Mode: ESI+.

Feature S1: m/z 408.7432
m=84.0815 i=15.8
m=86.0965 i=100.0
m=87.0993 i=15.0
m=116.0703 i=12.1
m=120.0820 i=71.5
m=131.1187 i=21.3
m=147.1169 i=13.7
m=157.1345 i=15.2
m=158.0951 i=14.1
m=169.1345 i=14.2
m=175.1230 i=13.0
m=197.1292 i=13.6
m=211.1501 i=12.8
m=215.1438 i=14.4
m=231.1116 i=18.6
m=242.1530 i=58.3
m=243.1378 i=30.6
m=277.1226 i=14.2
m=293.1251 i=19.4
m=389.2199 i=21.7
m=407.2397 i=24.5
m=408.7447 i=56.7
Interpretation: By mass alone: 116.0703 C5H10NO2+, 86.0965 C5H12N+, 84.0815 C5H10N+. Commonly read as 86.0965 (leucine or isoleucine immonium), 84.0815 (lysine or pipecolate immonium), though other structures fit. RT 2.8 min.

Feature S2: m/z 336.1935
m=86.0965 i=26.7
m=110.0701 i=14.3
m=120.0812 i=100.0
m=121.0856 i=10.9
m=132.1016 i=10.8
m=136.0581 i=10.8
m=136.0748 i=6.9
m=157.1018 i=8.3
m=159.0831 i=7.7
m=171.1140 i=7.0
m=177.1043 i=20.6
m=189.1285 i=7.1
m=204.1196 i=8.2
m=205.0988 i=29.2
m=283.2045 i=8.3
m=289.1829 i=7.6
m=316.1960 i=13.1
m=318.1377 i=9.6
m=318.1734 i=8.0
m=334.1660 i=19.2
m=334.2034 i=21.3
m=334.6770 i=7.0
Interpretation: Ion formula probably C17H26N3O4+. RT 2.9 min.
Fragment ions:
205.0988 = C11H13N2O2+
189.1285 = C13H17O+
177.1043 = C10H13N2O+
171.1140 = C8H15N2O2+
159.0831 = C11H11O+
157.1018 = C12H13+
136.0748 = C8H10NO+
132.1016 = C6H14NO2+
120.0812 = C8H10N+
110.0701 = C5H8N3+
86.0965 = C5H12N+
Ranked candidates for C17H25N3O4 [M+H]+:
Phe-Gly-Leu, CC(C)CC(NC(=O)CNC(=O)C(N)Cc1ccccc1)C(=O)O (0.21)
Gly-Phe-Leu, CC(C)CC(NC(=O)C(Cc1ccccc1)NC(=O)CN)C(=O)O (0.08)
Leu-Gly-Phe, CC(C)CC(N)C(=O)NCC(=O)NC(Cc1ccccc1)C(=O)O (0.05)
Gly-Leu-Phe, CC(C)CC(NC(=O)CN)C(=O)NC(Cc1ccccc1)C(=O)O (0.04)
Phe-Gly-Ile, CCC(C)C(NC(=O)CNC(=O)C(N)Cc1ccccc1)C(=O)O (0.03)
not listed (0.59)

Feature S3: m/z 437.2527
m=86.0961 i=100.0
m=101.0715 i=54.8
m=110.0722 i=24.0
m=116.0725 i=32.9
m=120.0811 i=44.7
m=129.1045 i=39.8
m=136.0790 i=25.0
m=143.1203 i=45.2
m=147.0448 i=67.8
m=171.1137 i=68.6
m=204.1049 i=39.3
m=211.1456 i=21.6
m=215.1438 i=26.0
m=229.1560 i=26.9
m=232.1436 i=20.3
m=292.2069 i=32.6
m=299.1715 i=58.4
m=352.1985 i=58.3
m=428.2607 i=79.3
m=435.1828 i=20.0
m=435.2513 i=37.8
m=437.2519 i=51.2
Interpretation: By mass alone: 143.1203 C7H15N2O+, 129.1045 C6H13N2O+, 116.0725 C5H10NO2+, 101.0715 C4H9N2O+, 86.0961 C5H12N+. Commonly read as 86.0961 (leucine or isoleucine immonium), though other structures fit. RT 2.9 min.

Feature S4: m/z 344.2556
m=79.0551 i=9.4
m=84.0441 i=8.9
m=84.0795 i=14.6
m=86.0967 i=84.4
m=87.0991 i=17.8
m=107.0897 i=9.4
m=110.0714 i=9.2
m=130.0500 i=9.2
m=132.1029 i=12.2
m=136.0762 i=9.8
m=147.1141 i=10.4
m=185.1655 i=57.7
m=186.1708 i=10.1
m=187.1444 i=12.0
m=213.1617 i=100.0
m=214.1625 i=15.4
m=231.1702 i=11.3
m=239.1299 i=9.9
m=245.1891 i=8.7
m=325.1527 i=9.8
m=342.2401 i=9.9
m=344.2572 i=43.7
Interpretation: Ion formula probably C17H34N3O4+. RT 2.9 min.
Fragment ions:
344.2572 = C17H34N3O4+ precursor
245.1891 = C12H25N2O3+
231.1702 = C11H23N2O3+
213.1617 = C11H21N2O2+
187.1444 = C9H19N2O2+
185.1655 = C10H21N2O+
147.1141 = C6H15N2O2+
136.0762 = C8H10NO+
132.1029 = C6H14NO2+
130.0500 = C5H8NO3+
110.0714 = C5H8N3+
86.0967 = C5H12N+
84.0795 = C5H10N+
84.0441 = C4H6NO+
79.0551 = C6H7+
Ranked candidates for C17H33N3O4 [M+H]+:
Ile-Val-Ile, CCC(C)C(N)C(=O)NC(C(=O)NC(C(=O)O)C(C)CC)C(C)C (0.14)
Val-Ile-Ile, CCC(C)C(NC(=O)C(NC(=O)C(N)C(C)C)C(C)CC)C(=O)O (0.04)
Leu-Val-Ile, CCC(C)C(NC(=O)C(NC(=O)C(N)CC(C)C)C(C)C)C(=O)O (0.04)
Leu-Val-Leu, CC(C)CC(N)C(=O)NC(C(=O)NC(CC(C)C)C(=O)O)C(C)C (0.04)
Val-Ile-Leu, CCC(C)C(NC(=O)C(N)C(C)C)C(=O)NC(CC(C)C)C(=O)O (0.04)
not listed (0.70)

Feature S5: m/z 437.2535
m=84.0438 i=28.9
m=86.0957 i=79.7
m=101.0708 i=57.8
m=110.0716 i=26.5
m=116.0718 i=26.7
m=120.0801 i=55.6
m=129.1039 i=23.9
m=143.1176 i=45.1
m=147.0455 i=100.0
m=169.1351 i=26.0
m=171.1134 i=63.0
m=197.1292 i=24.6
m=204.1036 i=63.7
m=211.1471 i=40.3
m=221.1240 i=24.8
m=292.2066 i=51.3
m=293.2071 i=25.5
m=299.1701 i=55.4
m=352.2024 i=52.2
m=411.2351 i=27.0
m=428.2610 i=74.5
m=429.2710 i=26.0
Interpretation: By mass alone: 116.0718 C5H10NO2+, 101.0708 C4H9N2O+, 86.0957 C5H12N+. Commonly read as 86.0957 (leucine or isoleucine immonium), though other structures fit. RT 2.9 min.

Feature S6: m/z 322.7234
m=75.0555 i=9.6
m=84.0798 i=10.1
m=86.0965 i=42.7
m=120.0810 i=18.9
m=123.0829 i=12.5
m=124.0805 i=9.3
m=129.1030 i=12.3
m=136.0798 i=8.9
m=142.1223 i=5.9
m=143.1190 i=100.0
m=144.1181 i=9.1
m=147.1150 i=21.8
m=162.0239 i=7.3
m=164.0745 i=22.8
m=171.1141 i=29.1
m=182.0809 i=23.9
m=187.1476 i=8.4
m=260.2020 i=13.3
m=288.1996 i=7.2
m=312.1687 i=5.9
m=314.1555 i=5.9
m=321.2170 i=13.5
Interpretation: By mass alone: 86.0965 C5H12N+, 84.0798 C5H10N+, 75.0555 C2H7N2O+. Commonly read as 86.0965 (leucine or isoleucine immonium), though other structures fit. RT 2.8 min.

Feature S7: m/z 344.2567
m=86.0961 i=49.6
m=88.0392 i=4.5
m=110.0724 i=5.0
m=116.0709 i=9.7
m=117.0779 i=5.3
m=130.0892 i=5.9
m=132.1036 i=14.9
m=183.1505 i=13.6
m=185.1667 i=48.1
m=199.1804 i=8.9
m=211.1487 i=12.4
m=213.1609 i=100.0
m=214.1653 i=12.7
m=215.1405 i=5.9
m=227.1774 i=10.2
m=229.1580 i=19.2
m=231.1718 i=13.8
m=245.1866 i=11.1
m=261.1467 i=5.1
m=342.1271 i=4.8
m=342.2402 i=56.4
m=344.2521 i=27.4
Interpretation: [M+H]+ of C17H33N3O4; a weak lead is Ile-Val-Leu, CCC(C)C(N)C(=O)NC(C(=O)NC(CC(C)C)C(=O)O)C(C)C or something close to it. Class: Polypeptides. RT 2.8 min.
Fragment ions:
245.1866 = C12H25N2O3+
231.1718 = C11H23N2O3+
227.1774 = C12H23N2O2+
215.1405 = C10H19N2O3+
213.1609 = C11H21N2O2+
211.1487 = C16H19+
199.1804 = C11H23N2O+
185.1667 = C10H21N2O+
183.1505 = C10H19N2O+
132.1036 = C6H14NO2+
116.0709 = C5H10NO2+
110.0724 = C5H8N3+
88.0392 = C3H6NO2+
86.0961 = C5H12N+

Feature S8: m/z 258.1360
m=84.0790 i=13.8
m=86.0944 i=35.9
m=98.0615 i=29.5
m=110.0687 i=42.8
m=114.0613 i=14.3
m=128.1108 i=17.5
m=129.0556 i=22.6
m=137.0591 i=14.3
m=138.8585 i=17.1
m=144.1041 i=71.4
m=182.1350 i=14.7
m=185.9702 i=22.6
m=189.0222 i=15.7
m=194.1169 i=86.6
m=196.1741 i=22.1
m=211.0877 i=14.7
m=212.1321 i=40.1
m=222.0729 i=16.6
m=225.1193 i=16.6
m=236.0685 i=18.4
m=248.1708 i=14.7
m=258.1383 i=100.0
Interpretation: Ion formula probably C12H20NO5+. A better scan would help confirm this. RT 2.8 min.

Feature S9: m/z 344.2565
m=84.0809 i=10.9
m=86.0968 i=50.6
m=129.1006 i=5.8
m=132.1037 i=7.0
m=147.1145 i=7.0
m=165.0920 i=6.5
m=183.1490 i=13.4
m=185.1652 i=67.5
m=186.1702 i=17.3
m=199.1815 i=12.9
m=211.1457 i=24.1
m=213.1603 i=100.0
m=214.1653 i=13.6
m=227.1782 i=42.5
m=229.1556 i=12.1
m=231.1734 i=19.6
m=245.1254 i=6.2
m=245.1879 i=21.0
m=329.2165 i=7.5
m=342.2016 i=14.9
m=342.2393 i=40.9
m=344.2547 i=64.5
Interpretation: [M+H]+ of C17H33N3O4; a weak lead is Ile-Val-Leu, CCC(C)C(N)C(=O)NC(C(=O)NC(CC(C)C)C(=O)O)C(C)C or something close to it. Class: Polypeptides. RT 2.8 min.
Fragment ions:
344.2547 = C17H34N3O4+ precursor
245.1879 = C12H25N2O3+
229.1556 = C11H21N2O3+
227.1782 = C12H23N2O2+
213.1603 = C11H21N2O2+
211.1457 = C11H19N2O2+
199.1815 = C11H23N2O+
185.1652 = C10H21N2O+
183.1490 = C10H19N2O+
165.0920 = C10H13O2+
147.1145 = C6H15N2O2+
132.1037 = C6H14NO2+
86.0968 = C5H12N+
84.0809 = C5H10N+

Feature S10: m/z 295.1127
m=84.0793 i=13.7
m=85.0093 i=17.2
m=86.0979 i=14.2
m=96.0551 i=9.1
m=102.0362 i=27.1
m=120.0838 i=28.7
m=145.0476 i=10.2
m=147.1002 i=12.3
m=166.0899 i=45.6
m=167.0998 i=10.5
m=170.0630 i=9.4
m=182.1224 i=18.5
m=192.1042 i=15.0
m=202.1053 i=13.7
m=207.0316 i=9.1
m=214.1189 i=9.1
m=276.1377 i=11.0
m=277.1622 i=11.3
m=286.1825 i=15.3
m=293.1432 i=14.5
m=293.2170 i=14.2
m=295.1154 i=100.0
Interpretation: The ion is C14H19N2O3S+. A better scan would help confirm this. RT 3.0 min.

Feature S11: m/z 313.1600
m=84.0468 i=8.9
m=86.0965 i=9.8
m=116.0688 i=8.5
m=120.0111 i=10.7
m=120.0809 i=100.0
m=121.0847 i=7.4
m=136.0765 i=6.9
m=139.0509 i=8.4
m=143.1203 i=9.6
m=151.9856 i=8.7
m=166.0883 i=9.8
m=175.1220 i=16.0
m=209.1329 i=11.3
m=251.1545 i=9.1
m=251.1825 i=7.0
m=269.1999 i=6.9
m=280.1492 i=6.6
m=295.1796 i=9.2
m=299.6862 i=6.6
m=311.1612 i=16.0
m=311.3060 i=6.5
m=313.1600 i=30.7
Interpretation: By mass alone: 143.1203 C7H15N2O+, 86.0965 C5H12N+, 84.0468 C4H6NO+. RT 2.8 min.

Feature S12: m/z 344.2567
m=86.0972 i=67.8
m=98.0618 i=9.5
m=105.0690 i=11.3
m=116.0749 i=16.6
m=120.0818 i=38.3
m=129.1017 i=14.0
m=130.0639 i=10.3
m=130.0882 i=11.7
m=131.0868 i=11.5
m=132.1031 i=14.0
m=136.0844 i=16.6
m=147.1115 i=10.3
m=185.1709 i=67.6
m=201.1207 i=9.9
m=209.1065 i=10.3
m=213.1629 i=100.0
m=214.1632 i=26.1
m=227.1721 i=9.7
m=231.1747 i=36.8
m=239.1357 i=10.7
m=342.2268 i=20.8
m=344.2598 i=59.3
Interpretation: Ion C17H34N3O4+, likely [M+H]+ of C17H33N3O4; structure open. A better scan would help confirm this. RT 3.0 min.
Fragment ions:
344.2598 = C17H34N3O4+ precursor
231.1747 = C16H23O+
132.1031 = C6H14NO2+
131.0868 = C10H11+
130.0882 = C6H12NO2+
129.1017 = C6H13N2O+
120.0818 = C8H10N+
105.0690 = C8H9+
98.0618 = C5H8NO+
86.0972 = C5H12N+
Ranked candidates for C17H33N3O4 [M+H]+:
Val-Ile-Ile, CCC(C)C(NC(=O)C(NC(=O)C(N)C(C)C)C(C)CC)C(=O)O (0.25)
Val-Ile-Leu, CCC(C)C(NC(=O)C(N)C(C)C)C(=O)NC(CC(C)C)C(=O)O (0.05)
Ile-Val-Ile, CCC(C)C(N)C(=O)NC(C(=O)NC(C(=O)O)C(C)CC)C(C)C (0.03)
Ile-Val-Leu, CCC(C)C(N)C(=O)NC(C(=O)NC(CC(C)C)C(=O)O)C(C)C (0.03)
Leu-Val-Ile, CCC(C)C(NC(=O)C(NC(=O)C(N)CC(C)C)C(C)C)C(=O)O (0.03)
not listed (0.61)

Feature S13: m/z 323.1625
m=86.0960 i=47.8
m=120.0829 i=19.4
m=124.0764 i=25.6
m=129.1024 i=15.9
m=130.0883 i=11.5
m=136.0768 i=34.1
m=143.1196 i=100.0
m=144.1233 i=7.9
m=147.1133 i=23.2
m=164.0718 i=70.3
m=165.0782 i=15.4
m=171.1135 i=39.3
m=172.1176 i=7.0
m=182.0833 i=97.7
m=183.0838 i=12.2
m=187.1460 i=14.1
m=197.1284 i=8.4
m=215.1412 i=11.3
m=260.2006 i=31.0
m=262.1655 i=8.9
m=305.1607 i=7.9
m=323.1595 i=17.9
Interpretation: Ion formula probably C16H23N2O5+. Class: Carboxylic acids and derivatives. RT 2.8 min.
Fragment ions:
323.1595 = C16H23N2O5+ precursor
215.1412 = C10H19N2O3+
197.1284 = C10H17N2O2+
187.1460 = C9H19N2O2+
182.0833 = C9H12NO3+
171.1135 = C8H15N2O2+
165.0782 = C6H13O5+
164.0718 = C9H10NO2+
147.1133 = C6H15N2O2+
143.1196 = C7H15N2O+
136.0768 = C8H10NO+
130.0883 = C6H12NO2+
129.1024 = C6H13N2O+
124.0764 = C7H10NO+
120.0829 = C8H10N+
86.0960 = C5H12N+

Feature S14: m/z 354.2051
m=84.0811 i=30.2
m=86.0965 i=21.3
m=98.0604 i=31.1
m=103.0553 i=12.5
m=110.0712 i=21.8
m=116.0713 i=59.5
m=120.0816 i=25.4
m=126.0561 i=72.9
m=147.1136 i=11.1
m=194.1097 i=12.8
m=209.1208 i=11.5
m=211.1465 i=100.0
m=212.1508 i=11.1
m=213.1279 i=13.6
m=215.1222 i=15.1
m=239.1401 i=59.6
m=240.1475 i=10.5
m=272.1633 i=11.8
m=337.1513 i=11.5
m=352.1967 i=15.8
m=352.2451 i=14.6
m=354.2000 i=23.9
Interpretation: Ion C17H28N3O5+, likely [M+H]+ of C17H27N3O5; structure open. A better scan would help confirm this. RT 2.9 min.
Fragment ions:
239.1401 = C12H19N2O3+
213.1279 = C15H17O+
211.1465 = C11H19N2O2+
147.1136 = C6H15N2O2+
126.0561 = C6H8NO2+
120.0816 = C8H10N+
116.0713 = C5H10NO2+
110.0712 = C5H8N3+
103.0553 = C8H7+
98.0604 = C5H8NO+
86.0965 = C5H12N+
84.0811 = C5H10N+

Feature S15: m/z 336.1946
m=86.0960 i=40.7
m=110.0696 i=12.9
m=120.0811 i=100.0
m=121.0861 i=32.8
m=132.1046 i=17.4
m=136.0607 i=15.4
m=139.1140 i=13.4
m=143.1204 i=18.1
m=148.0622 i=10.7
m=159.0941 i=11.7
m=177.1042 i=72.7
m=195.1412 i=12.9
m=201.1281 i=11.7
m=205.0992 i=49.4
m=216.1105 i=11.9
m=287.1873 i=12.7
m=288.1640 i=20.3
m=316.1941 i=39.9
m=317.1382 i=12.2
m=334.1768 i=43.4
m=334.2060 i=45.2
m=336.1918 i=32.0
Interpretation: [M+H]+ of C17H25N3O4; a weak lead is Gly-Leu-Phe, CC(C)CC(NC(=O)CN)C(=O)NC(Cc1ccccc1)C(=O)O or something close to it. A better scan would help confirm this. RT 2.9 min.
Fragment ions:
336.1918 = C17H26N3O4+ precursor
205.0992 = C11H13N2O2+
201.1281 = C14H17O+
195.1412 = C12H19O2+
177.1042 = C10H13N2O+
159.0941 = C10H11N2+
148.0622 = C5H10NO4+
143.1204 = C7H15N2O+
139.1140 = C9H15O+
136.0607 = C4H10NO4+
120.0811 = C8H10N+
86.0960 = C5H12N+

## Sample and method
Source: Mus musculus
Acquired on: maXis
Preparation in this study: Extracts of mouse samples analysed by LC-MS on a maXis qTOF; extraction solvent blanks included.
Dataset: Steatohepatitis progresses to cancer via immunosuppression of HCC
Keywords: HCC, NAFLD, NASH
MassIVE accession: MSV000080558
